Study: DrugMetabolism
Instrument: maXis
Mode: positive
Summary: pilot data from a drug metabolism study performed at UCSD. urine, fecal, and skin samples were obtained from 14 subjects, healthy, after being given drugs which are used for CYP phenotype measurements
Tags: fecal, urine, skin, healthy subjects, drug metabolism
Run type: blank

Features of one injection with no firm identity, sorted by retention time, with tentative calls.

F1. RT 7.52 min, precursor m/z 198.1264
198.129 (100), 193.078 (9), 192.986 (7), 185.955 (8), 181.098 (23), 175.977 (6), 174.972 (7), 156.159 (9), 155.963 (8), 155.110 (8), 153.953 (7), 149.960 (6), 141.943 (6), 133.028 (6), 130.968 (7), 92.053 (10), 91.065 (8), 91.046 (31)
Composition C14H16N+; not identified further. This scan alone may not settle the call.

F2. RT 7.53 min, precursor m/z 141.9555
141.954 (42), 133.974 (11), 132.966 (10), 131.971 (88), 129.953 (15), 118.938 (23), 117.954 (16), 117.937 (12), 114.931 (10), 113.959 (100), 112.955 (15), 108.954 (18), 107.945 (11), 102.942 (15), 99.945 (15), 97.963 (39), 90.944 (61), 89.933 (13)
Reads as inorganic or metal-containing ion.

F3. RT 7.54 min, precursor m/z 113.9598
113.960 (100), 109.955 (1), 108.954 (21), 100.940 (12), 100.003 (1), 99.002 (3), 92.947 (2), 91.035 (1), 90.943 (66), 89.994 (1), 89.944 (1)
Reads as inorganic or metal-containing ion. This scan alone may not settle the call.

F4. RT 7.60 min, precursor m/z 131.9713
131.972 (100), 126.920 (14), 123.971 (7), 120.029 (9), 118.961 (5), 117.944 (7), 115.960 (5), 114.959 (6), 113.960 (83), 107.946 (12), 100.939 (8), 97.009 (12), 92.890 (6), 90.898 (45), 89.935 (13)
Reads as inorganic or metal-containing ion. This scan alone may not settle the call.
